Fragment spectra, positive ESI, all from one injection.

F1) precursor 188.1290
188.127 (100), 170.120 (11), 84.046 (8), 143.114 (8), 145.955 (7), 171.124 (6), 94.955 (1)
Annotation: Composition C9H18NO3+; not identified further. A better scan would help confirm this. RT 0.9 min.

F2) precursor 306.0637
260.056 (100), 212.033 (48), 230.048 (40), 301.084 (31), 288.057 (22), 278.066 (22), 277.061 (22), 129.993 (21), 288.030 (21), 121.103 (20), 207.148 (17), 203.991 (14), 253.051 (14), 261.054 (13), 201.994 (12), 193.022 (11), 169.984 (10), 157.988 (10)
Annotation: Losses from the precursor: CH2O2 to 260.056. By mass alone: 121.103 C9H13+. RT 0.9 min.

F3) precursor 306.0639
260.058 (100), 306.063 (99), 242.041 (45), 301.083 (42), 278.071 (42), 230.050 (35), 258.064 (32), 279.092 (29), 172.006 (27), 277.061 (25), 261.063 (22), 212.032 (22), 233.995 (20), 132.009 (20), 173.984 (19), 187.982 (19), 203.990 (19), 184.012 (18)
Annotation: Losses from the precursor: CO to 278.071, CH2O2 to 260.058. RT 0.9 min.

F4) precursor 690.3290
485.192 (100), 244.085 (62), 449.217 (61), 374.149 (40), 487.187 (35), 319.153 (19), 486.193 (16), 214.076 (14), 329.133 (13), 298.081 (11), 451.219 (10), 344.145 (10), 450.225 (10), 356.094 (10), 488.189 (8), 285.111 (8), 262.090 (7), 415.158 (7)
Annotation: Candidate ion formulas, none certain: C32H52NO15+ (100% of fragment height); C39H48NO10+ (100% of fragment height). RT 0.9 min.

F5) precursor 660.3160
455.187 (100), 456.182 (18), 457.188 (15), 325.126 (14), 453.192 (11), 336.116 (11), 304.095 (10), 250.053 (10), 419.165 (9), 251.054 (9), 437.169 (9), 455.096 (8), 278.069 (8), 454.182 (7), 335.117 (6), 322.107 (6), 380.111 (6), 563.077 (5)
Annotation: Candidate ion formulas, none certain: C38H46NO9+ (92% of fragment height). RT 0.9 min.

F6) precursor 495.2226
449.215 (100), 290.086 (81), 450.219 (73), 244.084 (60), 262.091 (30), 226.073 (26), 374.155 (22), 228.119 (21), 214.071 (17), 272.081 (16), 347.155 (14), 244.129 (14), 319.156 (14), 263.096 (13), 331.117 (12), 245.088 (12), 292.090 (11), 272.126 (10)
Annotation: Losses from the precursor: CH2O2 to 449.215. Candidate ion formulas, none certain: C26H31N4O6+ (100% of fragment height). RT 0.9 min.

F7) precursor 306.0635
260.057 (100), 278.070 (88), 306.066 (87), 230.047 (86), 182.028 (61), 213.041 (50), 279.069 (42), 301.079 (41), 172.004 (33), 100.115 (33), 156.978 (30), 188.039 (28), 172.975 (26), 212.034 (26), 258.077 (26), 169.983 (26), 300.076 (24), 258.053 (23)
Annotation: Losses from the precursor: CO to 278.070, CH2O2 to 260.057. Candidate ion formulas, none certain: C11H16NO7S+ (73% of fragment height). RT 0.9 min.

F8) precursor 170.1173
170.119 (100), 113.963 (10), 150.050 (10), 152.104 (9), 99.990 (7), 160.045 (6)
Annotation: Tentative composition C9H16NO2+. RT 1.0 min.

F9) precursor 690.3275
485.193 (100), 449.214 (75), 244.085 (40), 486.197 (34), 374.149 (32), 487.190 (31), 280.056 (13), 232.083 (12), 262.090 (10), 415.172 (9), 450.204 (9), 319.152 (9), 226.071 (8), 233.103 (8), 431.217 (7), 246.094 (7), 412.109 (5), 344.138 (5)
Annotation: Candidate ion formulas, none certain: C39H48NO10+ (94% of fragment height). RT 1.0 min.

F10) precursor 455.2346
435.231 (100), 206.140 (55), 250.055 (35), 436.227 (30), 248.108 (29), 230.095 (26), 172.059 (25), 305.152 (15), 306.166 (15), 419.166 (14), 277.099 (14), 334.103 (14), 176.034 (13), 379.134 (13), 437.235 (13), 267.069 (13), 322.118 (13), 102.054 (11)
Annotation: Losses from the precursor: HF to 435.231. By mass alone: 102.054 C4H8NO2+. RT 1.0 min.

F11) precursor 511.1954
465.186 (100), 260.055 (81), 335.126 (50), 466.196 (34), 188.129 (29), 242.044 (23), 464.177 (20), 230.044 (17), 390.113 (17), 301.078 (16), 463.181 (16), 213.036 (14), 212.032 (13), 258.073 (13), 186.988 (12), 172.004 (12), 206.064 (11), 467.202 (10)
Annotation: Losses from the precursor: CH2O2 to 465.186. Candidate ion formulas, none certain: C23H31N2O11+ (100% of fragment height). RT 1.0 min.

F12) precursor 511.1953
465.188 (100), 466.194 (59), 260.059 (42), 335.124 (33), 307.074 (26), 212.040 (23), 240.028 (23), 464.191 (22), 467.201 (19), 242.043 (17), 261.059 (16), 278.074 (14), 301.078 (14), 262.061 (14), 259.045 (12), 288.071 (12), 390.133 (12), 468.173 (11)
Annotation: Losses from the precursor: CO2 to 467.201, CH2O2 to 465.188. Candidate ion formulas, none certain: C23H31N2O11+ (100% of fragment height). RT 1.1 min.

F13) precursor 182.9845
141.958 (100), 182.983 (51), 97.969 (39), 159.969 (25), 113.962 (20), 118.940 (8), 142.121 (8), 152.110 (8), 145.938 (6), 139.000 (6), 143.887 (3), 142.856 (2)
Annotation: Likely inorganic or metal-containing ion. Estimated probability 0.80. RT 1.1 min.

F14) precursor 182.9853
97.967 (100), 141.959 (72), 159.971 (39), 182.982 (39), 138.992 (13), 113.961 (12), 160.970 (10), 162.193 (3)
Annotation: Likely inorganic or metal-containing ion. Estimated probability 0.80. RT 1.1 min.

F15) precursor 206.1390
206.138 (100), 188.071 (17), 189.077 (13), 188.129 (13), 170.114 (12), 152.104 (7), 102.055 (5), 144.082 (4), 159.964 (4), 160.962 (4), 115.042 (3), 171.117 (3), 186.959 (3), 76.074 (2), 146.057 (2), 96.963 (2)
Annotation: Tentative composition C9H20NO4+. RT 1.2 min.

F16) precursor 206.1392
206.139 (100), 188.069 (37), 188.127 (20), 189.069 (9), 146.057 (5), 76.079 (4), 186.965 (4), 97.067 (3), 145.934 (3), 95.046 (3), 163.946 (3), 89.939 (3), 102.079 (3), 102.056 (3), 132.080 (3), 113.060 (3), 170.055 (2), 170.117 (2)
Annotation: Composition C9H20NO4+; not identified further. RT 1.2 min.

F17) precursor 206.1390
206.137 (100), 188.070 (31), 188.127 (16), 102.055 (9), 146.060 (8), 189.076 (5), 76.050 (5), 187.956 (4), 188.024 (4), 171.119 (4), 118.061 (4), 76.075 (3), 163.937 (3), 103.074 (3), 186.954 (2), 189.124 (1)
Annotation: Composition C9H20NO4+; not identified further. RT 1.3 min.

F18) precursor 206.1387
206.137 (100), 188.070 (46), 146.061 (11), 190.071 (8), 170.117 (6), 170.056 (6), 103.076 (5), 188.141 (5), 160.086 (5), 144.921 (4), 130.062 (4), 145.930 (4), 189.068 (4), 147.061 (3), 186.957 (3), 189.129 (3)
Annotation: Composition C9H20NO4+; not identified further. A better scan would help confirm this. RT 1.3 min.

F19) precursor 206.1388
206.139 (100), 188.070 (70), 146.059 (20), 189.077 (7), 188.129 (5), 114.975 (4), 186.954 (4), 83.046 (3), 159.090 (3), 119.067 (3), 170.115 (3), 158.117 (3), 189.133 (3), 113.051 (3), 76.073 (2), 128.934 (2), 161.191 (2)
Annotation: Composition C9H20NO4+; not identified further. RT 1.3 min.

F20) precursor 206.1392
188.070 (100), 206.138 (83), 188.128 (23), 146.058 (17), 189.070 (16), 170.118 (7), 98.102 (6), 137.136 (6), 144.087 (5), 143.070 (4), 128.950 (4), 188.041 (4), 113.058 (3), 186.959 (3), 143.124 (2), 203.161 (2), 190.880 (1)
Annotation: Tentative composition C9H20NO4+. RT 1.3 min.

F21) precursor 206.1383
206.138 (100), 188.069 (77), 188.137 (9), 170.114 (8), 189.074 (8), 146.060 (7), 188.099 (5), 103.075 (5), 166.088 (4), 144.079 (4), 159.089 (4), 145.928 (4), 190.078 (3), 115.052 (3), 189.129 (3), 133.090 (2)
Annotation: Composition C9H20NO4+; not identified further. RT 1.3 min.

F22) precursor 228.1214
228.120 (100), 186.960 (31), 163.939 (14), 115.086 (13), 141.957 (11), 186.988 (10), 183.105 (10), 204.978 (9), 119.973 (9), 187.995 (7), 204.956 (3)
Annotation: Composition C9H19NNaO4+; not identified further. This ion alone may not settle the call. RT 1.4 min.

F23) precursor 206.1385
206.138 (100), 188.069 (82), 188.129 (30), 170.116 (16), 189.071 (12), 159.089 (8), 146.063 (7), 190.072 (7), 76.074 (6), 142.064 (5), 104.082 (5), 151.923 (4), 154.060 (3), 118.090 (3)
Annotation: Tentative composition C9H20NO4+. RT 1.4 min.

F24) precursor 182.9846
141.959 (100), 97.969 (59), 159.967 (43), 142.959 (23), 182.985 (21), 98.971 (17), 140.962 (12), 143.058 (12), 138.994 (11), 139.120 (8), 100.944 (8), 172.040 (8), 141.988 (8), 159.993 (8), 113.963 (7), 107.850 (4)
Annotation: Likely inorganic or metal-containing ion. A better scan would help confirm this. Estimated probability 0.78. RT 1.4 min.

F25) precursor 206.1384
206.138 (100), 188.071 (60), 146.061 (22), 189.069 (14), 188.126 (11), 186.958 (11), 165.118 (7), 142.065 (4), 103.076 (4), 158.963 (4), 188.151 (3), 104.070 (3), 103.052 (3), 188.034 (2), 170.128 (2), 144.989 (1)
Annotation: Composition C9H20NO4+; not identified further. RT 1.5 min.

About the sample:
Organism or sample type: Homo sapiens
Acquired on: maXis
Preparation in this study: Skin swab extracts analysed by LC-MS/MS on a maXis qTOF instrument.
Material: skin swab extract
Project: skin swabs
Accession: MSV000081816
